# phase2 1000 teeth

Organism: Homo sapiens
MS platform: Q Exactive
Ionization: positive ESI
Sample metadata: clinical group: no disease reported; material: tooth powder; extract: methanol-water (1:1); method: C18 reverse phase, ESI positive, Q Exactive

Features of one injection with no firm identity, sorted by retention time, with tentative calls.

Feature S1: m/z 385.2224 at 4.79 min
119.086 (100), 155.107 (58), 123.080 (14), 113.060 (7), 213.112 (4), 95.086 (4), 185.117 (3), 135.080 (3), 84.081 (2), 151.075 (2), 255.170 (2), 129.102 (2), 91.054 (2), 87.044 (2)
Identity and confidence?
Ion formula probably C20H33O7+. This ion alone may not settle the call.

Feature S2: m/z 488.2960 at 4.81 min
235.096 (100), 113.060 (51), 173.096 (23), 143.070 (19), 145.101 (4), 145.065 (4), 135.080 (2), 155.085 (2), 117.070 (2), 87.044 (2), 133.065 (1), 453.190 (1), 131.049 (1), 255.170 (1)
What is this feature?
Low-mass fragments fit 143.070 C7H11O3+, 113.060 C6H9O2+. Formula candidates: C23H42N3O8+ (score 0.21, explains 97%).

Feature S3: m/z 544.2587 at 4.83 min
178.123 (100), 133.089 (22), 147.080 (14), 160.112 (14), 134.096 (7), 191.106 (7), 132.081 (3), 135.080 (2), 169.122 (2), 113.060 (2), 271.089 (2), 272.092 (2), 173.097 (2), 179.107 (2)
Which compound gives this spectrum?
Low-mass fragments fit 160.112 C11H14N+, 134.096 C9H12N+.

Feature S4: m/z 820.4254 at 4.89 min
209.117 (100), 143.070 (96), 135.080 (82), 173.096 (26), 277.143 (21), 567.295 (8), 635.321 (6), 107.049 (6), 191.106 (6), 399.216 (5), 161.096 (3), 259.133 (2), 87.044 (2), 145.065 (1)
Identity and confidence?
Low-mass fragments fit 143.070 C7H11O3+, 135.080 C9H11O+, 107.049 C7H7O+.

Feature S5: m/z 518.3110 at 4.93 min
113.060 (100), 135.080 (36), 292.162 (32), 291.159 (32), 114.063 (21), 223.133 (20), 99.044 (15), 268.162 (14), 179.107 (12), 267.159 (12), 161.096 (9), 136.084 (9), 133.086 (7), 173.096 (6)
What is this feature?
Low-mass fragments fit 135.080 C9H11O+, 133.086 C6H13O3+, 113.060 C6H9O2+, 99.044 C5H7O2+.

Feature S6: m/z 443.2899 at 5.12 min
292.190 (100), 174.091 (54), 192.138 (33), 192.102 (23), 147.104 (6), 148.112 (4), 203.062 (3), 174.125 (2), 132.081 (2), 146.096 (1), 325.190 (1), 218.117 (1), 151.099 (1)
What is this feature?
Fragment formulas: 292.190 C17H26NO3+, 192.138 C12H18NO+, 192.102 C11H14NO2+, 174.091 C11H12NO+. Ion C26H39N2O4+, likely [M+H]+ of C26H38N2O4; structure open.

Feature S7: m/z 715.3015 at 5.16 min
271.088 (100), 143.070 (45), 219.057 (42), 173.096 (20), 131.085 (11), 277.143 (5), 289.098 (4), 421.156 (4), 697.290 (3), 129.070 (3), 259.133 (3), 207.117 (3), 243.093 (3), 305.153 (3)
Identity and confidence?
Low-mass fragments fit 143.070 C7H11O3+, 131.085 C10H11+. Formula candidates: C41H48O9P+ (score 0.43, explains 100%).

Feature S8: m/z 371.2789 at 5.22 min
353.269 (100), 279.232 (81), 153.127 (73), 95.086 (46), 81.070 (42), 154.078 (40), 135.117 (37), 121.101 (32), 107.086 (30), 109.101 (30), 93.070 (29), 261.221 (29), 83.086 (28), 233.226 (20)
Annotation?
Losses from the precursor: H2O to 353.269. Main product ions: 353.269 C21H37O4+, 279.232 C18H31O2+, 153.127 C10H17O+, 95.086 C7H11+. Tentatively the lipid MG 18:2;O (C21H38O5, [M+H]+).

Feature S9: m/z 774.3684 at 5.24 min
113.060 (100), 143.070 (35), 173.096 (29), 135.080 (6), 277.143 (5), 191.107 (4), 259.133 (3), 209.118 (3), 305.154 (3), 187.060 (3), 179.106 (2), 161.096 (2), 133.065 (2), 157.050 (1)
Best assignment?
Fragments: 143.070 C7H11O3+, 113.060 C6H9O2+. Ion formula probably C40H56NO14+.

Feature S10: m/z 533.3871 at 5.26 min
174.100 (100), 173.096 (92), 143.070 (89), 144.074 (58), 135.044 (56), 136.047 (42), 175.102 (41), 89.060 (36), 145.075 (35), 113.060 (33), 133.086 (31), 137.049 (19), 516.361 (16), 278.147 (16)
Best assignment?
Losses from the precursor: NH3 to 516.361. Ion formula probably C28H54NO8+. The selected precursor is its M+1 isotope peak.

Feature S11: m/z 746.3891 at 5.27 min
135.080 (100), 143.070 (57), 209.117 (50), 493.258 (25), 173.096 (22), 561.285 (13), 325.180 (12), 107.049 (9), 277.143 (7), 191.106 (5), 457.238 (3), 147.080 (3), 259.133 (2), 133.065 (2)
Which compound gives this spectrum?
Low-mass fragments fit 143.070 C7H11O3+, 135.080 C9H11O+, 107.049 C7H7O+. Formula candidates: C43H56NO10+ (score 0.45, explains 98%).

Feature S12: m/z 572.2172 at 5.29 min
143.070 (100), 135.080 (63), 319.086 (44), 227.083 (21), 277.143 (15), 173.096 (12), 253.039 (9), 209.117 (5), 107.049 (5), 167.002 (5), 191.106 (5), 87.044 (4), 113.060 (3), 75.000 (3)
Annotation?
Low-mass fragments fit 143.070 C7H11O3+, 135.080 C9H11O+, 107.049 C7H7O+. Formula candidates: C26H40NO9P2+ (score 0.20, explains 100%).

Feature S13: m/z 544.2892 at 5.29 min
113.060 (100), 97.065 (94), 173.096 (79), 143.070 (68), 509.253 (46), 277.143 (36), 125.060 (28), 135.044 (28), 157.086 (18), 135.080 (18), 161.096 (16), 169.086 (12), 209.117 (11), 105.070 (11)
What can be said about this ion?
Losses from the precursor: H2O + NH3 to 509.253. Ion C30H42NO8+, likely [M+NH4]+ of C30H38O8; structure open. Likely class: Benzene and substituted derivatives. This scan alone may not settle the call.
Structure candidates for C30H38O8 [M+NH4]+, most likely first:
10% C=C(C)C(=O)OCC(O)COc1ccc(C(C)(C)c2ccc(OCC(O)COC(=O)C(=C)CC)cc2)cc1 (in silico)
90% none of these

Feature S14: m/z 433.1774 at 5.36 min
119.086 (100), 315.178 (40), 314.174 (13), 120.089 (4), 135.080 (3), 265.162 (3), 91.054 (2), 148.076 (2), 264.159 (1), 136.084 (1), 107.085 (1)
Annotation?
Low-mass fragments fit 119.086 C9H11+. Formula candidates: C22H29N2O5S+ (score 0.12, explains 100%).

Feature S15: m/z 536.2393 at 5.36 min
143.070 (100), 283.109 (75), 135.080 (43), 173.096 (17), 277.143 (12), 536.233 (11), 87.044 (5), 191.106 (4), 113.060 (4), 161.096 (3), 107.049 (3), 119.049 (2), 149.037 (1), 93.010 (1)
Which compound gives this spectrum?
Low-mass fragments fit 143.070 C7H11O3+, 135.080 C9H11O+. Formula candidates: C29H34N3O7+ (score 0.39, explains 93%).

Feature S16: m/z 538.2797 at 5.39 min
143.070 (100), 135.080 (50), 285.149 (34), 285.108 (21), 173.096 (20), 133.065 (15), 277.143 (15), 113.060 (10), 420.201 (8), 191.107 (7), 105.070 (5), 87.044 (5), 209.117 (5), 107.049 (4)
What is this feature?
Formula candidates: C31H40NO7+ (score 0.74, explains 89%). If C31H40NO7+: main product ions: 285.149 C18H21O3+, 277.143 C16H21O4+, 173.096 C12H13O+, 143.070 C7H11O3+, 135.080 C9H11O+, 133.065 C9H9O+.

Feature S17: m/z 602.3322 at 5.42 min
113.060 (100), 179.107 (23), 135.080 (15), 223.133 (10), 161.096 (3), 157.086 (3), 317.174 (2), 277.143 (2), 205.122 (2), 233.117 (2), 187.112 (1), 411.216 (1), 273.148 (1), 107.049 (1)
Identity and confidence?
Peaks explained: 179.107 C11H15O2+, 113.060 C6H9O2+. [M+NH4]+ of C33H44O9; best candidate, uncertain: C=C(C)C(=O)OCCOCCOCCOc1ccc(C(C)(C)c2ccc(OCCOCCOC(=O)C(=C)C)cc2)cc1. Likely class: Benzene and substituted derivatives.
Structure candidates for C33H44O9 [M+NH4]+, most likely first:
65% C=C(C)C(=O)OCCOCCOCCOc1ccc(C(C)(C)c2ccc(OCCOCCOC(=O)C(=C)C)cc2)cc1
35% none of these

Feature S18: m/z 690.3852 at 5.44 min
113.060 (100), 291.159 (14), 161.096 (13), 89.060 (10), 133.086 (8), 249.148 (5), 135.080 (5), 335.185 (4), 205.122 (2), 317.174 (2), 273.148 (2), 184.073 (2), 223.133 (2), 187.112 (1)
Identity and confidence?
Fragments: 291.159 C17H23O4+, 113.060 C6H9O2+. Tentatively C=C(C)C(=O)OCCOCCOCCOCCOc1ccc(C(C)(C)c2ccc(OCCOCCOCCOC(=O)C(=C)C)cc2)cc1 or a related isomer (C37H52O11, [M+NH4]+). Likely class: Benzene and substituted derivatives.
Structure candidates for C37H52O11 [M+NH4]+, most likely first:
31% C=C(C)C(=O)OCCOCCOCCOCCOc1ccc(C(C)(C)c2ccc(OCCOCCOCCOC(=O)C(=C)C)cc2)cc1
69% none of these

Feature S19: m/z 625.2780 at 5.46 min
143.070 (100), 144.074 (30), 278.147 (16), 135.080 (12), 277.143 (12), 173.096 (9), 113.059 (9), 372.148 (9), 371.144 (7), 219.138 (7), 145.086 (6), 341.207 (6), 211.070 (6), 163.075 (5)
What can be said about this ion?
Tentatively Benzyl butyl phthalate, CCCCOC(=O)c1ccccc1C(=O)OCc1ccccc1 or a related isomer (C19H20O4, [2M+H]+). This ion alone may not settle the call.

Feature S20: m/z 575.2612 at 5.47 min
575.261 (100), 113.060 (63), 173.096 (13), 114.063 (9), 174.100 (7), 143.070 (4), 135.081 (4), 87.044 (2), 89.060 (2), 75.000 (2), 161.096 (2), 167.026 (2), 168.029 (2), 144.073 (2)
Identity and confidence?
Assigned ions: 173.096 C12H13O+, 143.070 C7H11O3+, 135.081 C9H11O+, 113.060 C6H9O2+. Ion formula probably C32H40NaO8+.

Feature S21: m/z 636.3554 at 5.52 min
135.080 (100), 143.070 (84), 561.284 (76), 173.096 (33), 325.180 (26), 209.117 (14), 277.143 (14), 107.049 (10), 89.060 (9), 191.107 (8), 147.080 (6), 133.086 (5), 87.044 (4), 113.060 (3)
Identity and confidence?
Low-mass fragments fit 143.070 C7H11O3+, 135.080 C9H11O+, 107.049 C7H7O+, 89.060 C4H9O2+.

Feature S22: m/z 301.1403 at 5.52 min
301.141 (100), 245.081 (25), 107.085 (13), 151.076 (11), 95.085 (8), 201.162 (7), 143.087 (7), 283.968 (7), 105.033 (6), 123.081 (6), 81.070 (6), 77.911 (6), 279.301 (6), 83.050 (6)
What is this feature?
Assigned ions: 151.076 C9H11O2+, 107.085 C8H11+, 105.033 C7H5O+, 95.085 C7H11+. Ion formula probably C16H22NaO4+.

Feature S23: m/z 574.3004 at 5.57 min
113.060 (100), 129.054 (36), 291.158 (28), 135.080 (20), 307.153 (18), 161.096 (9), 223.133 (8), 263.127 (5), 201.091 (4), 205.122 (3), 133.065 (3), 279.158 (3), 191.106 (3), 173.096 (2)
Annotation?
Assigned ions: 129.054 C6H9O3+, 113.060 C6H9O2+. Tentatively C=C(C)C(=O)OCCOCCOc1ccc(C(C)(C)c2ccc(OCCOOCCOC(=O)C(=C)C)cc2)cc1 or a related isomer (C31H40O9, [M+NH4]+). Likely class: Benzene and substituted derivatives.
Structure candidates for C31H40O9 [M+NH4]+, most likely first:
19% C=C(C)C(=O)OCCOCCOc1ccc(C(C)(C)c2ccc(OCCOOCCOC(=O)C(=C)C)cc2)cc1
3% C=C(C)C(=O)OCCOCCOc1ccc(C(C)(C)c2ccc(OCCOCCOC(=O)C(=C)CO)cc2)cc1 (in silico)
78% none of these

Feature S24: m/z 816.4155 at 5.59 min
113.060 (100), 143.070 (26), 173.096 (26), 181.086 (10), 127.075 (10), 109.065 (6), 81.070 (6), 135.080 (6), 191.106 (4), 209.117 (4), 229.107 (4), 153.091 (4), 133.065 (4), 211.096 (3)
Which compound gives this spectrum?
Assigned ions: 173.096 C12H13O+, 143.070 C7H11O3+, 113.060 C6H9O2+. Ion formula probably C43H62NO14+.

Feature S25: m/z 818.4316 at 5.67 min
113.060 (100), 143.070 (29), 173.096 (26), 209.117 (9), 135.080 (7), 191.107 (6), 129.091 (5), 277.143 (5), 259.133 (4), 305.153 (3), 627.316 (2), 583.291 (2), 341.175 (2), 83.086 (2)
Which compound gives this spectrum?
Fragment formulas: 209.117 C12H17O3+, 191.107 C12H15O2+, 173.096 C12H13O+, 143.070 C7H11O3+, 135.080 C9H11O+, 113.060 C6H9O2+. Ion C43H64NO14+, likely [M+NH4]+ of C43H60O14; structure open. Likely class: Benzene and substituted derivatives.

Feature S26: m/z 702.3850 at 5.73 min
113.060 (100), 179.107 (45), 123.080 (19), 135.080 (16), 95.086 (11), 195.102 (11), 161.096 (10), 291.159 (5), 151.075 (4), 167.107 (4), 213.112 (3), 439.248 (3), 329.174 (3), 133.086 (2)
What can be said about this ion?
Fragments: 179.107 C11H15O2+, 123.080 C8H11O+, 113.060 C6H9O2+. Ion formula probably C38H56NO11+.

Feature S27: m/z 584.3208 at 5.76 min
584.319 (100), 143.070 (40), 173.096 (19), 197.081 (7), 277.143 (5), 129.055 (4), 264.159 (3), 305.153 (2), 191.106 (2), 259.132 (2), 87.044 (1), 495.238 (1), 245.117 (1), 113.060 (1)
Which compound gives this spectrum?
Ion formula probably C31H47NNaO8+. This ion alone may not settle the call.

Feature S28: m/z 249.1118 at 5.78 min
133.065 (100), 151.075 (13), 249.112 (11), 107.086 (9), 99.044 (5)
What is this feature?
Ion C14H17O4+, likely [M+H]+ of C14H16O4; structure open.

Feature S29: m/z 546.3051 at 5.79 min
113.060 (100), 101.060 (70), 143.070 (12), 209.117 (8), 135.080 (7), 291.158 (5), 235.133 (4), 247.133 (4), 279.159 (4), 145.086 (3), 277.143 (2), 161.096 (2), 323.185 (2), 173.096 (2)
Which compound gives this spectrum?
Ion formula probably C30H44NO8+. This ion alone may not settle the call.
